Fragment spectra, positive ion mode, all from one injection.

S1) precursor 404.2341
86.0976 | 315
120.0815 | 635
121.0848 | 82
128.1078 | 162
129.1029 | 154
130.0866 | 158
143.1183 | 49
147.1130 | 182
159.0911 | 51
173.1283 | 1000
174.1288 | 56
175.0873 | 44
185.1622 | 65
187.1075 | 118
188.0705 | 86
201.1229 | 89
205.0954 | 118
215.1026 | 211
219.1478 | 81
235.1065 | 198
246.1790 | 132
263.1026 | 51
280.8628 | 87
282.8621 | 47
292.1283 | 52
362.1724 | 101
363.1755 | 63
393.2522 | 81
Low-mass fragments fit 173.1283 C8H17N2O2+, 147.1130 C6H15N2O2+, 130.0866 C6H12NO2+, 129.1029 C6H13N2O+. Retention 4.0 min.

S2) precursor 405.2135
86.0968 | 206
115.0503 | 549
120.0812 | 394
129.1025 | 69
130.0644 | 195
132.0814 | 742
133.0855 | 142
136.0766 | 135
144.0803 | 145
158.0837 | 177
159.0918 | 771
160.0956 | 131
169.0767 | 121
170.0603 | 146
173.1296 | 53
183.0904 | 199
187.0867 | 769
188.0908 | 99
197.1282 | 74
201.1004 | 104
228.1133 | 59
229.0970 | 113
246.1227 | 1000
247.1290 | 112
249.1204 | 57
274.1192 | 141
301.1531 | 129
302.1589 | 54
The ion is C20H29N4O5+. Class: Carboxylic acids and derivatives. Retention 4.1 min.
Assigned peaks: 86.0968 = C5H12N+ | 115.0503 = C4H7N2O2+ | 120.0812 = C8H10N+ | 129.1025 = C6H13N2O+ | 130.0644 = C9H8N+ | 132.0814 = C9H10N+ | 136.0766 = C8H10NO+ | 144.0803 = C10H10N+ | 158.0837 = C10H10N2+• | 159.0918 = C10H11N2+ | 169.0767 = C11H9N2+ | 170.0603 = C11H8NO+ | 173.1296 = C8H17N2O2+ | 187.0867 = C11H11N2O+ | 197.1282 = C10H17N2O2+ | 228.1133 = C13H14N3O+ | 229.0970 = C13H13N2O2+ | 249.1204 = C8H17N4O5+ | 274.1192 = C14H16N3O3+

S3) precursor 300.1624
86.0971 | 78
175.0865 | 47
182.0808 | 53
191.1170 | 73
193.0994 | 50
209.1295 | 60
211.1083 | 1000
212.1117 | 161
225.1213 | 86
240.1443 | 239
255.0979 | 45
Ion formula probably C14H23N2O5+. The selected precursor is its M+1 isotope peak. Retention 1.7 min.

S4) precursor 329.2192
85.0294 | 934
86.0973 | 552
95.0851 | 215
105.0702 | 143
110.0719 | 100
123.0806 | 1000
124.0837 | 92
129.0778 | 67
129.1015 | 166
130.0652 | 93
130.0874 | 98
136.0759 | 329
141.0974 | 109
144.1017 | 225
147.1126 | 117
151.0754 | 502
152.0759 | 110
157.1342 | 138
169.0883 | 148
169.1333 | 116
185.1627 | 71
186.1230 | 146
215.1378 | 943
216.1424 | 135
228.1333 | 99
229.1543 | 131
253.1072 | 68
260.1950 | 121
Low-mass fragments fit 169.1333 C9H17N2O+, 157.1342 C8H17N2O+, 147.1126 C6H15N2O2+, 144.1017 C7H14NO2+, 136.0759 C8H10NO+, 123.0806 C8H11O+, 110.0719 C5H8N3+, 105.0702 C8H9+. Retention 3.7 min.

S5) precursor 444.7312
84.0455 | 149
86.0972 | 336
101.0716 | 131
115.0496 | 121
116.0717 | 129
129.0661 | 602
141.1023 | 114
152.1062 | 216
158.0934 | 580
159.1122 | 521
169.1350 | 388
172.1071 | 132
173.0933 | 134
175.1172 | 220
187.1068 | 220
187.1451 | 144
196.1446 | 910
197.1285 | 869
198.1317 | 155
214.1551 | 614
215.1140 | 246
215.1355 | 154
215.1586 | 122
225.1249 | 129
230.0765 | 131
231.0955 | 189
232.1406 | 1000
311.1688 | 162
Low-mass fragments fit 141.1023 C7H13N2O+, 129.0661 C5H9N2O2+. Retention 3.3 min.

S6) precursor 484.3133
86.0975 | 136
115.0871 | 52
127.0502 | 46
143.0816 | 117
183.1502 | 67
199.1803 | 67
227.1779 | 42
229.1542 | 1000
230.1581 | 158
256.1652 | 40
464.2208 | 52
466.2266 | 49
Ion C23H42N5O6+, likely [M+H]+ of C23H41N5O6; structure open. Class: Polypeptides. Retention 4.1 min.
Assigned peaks: 86.0975 = C5H12N+ | 115.0871 = C5H11N2O+ | 127.0502 = C5H7N2O2+ | 143.0816 = C6H11N2O2+ | 183.1502 = C10H19N2O+ | 199.1803 = C11H23N2O+ | 229.1542 = C11H21N2O3+ | 256.1652 = C12H22N3O3+

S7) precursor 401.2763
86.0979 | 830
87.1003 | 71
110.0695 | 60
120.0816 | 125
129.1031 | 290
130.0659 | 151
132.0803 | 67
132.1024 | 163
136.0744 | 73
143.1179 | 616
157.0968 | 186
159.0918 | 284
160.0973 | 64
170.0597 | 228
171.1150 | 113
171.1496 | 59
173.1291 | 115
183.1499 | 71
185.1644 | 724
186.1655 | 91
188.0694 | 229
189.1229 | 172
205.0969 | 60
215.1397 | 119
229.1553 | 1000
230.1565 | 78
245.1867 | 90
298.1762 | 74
Ion C19H37N4O5+, likely [M+H]+ of C19H36N4O5; structure open. Retention 4.1 min.
Assigned peaks: 120.0816 = C8H10N+ | 129.1031 = C6H13N2O+ | 130.0659 = C9H8N+ | 132.0803 = C9H10N+ | 132.1024 = C6H14NO2+ | 143.1179 = C7H15N2O+ | 157.0968 = C7H13N2O2+ | 159.0918 = C10H11N2+ | 170.0597 = C11H8NO+ | 171.1496 = C9H19N2O+ | 173.1291 = C8H17N2O2+ | 183.1499 = C10H19N2O+ | 185.1644 = C10H21N2O+ | 188.0694 = C9H8N4O+• | 189.1229 = C8H17N2O3+ | 205.0969 = C11H13N2O2+ | 215.1397 = C10H19N2O3+ | 229.1553 = C11H21N2O3+ | 245.1867 = C12H25N2O3+ | 298.1762 = C14H24N3O4+

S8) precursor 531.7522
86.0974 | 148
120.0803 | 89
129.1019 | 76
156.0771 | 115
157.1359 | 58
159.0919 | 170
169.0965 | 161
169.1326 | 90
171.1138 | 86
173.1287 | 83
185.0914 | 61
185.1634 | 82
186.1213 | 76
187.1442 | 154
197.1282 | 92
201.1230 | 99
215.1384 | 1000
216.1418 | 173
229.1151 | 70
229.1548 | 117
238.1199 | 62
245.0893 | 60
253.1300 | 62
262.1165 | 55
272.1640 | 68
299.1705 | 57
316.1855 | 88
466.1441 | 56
Low-mass fragments fit 173.1287 C8H17N2O2+, 159.0919 C10H11N2+, 156.0771 C6H10N3O2+, 129.1019 C6H13N2O+. Retention 3.8 min.

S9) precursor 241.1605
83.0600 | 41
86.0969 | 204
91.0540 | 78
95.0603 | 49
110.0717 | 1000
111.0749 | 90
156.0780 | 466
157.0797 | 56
Low-mass fragments fit 91.0540 C7H7+. Retention 3.2 min.

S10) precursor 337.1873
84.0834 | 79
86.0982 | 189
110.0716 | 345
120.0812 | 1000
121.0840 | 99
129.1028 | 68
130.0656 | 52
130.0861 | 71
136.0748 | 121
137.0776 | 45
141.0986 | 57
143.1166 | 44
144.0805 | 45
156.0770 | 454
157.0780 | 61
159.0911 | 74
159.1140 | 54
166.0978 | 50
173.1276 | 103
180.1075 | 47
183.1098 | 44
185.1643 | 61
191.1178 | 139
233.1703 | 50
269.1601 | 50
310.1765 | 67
Ion formula probably C16H25N4O4+. Retention 3.7 min.
Assigned peaks: 110.0716 = C5H8N3+ | 120.0812 = C8H10N+ | 129.1028 = C6H13N2O+ | 130.0656 = C9H8N+ | 130.0861 = C6H12NO2+ | 136.0748 = C6H8N4+• | 144.0805 = C10H10N+ | 156.0770 = C6H10N3O2+ | 159.0911 = C10H11N2+ | 159.1140 = C7H15N2O2+ | 166.0978 = C8H12N3O+ | 183.1098 = C4H15N4O4+ | 185.1643 = C10H21N2O+ | 191.1178 = C11H15N2O+ | 310.1765 = C15H24N3O4+ (HCN lost)

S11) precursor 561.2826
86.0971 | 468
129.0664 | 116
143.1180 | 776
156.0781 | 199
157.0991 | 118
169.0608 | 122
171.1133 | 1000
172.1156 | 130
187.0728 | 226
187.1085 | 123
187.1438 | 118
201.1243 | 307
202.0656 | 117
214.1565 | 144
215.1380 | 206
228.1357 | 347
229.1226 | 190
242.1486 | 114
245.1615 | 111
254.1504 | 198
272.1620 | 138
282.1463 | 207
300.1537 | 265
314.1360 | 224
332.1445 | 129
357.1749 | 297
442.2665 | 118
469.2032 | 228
Low-mass fragments fit 171.1133 C8H15N2O2+, 169.0608 C7H9N2O3+, 143.1180 C7H15N2O+, 129.0664 C5H9N2O2+. Retention 3.6 min.

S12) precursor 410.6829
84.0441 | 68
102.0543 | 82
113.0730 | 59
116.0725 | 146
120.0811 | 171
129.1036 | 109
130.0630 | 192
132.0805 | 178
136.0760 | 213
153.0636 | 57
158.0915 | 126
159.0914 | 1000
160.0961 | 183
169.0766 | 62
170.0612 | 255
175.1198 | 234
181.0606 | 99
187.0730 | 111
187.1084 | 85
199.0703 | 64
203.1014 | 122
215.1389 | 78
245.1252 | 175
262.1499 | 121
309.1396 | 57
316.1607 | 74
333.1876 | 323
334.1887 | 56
Low-mass fragments fit 169.0766 C11H9N2+, 159.0914 C10H11N2+, 136.0760 C8H10NO+, 132.0805 C9H10N+, 120.0811 C8H10N+, 84.0441 C4H6NO+. Retention 3.3 min.

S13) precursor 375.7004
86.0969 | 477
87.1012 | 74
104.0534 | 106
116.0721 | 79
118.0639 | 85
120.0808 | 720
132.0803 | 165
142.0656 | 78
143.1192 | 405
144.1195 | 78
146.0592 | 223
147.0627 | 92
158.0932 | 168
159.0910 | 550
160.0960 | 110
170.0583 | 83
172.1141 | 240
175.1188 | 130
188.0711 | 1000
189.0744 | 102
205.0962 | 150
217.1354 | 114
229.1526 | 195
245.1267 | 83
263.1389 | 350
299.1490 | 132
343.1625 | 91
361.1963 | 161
Low-mass fragments fit 142.0656 C10H8N+, 120.0808 C8H10N+, 86.0969 C5H12N+. Retention 4.1 min.

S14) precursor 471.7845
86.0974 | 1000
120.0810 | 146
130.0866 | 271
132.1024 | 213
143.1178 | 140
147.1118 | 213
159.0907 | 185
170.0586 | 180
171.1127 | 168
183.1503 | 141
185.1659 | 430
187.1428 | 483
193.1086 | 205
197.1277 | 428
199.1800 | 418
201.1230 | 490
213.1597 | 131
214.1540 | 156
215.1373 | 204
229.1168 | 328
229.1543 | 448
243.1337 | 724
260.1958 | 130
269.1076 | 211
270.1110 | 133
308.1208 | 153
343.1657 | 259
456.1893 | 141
Low-mass fragments fit 171.1127 C8H15N2O2+, 143.1178 C7H15N2O+, 132.1024 C6H14NO2+, 130.0866 C6H12NO2+, 120.0810 C8H10N+. Retention 4.0 min.

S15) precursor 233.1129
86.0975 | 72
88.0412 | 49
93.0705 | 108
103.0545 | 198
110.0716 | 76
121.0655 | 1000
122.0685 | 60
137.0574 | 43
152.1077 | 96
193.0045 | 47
Low-mass fragments fit 110.0716 C5H8N3+, 103.0545 C8H7+, 93.0705 C7H9+. Retention 1.0 min.

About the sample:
Organism or sample type: Kyphosus cinerascens
Instrument: maXis
Preparation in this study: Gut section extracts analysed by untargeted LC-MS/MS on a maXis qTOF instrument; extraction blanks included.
Treatment: wild diet
Material: gut (foregut or midgut)
Setting: wild-caught
Title: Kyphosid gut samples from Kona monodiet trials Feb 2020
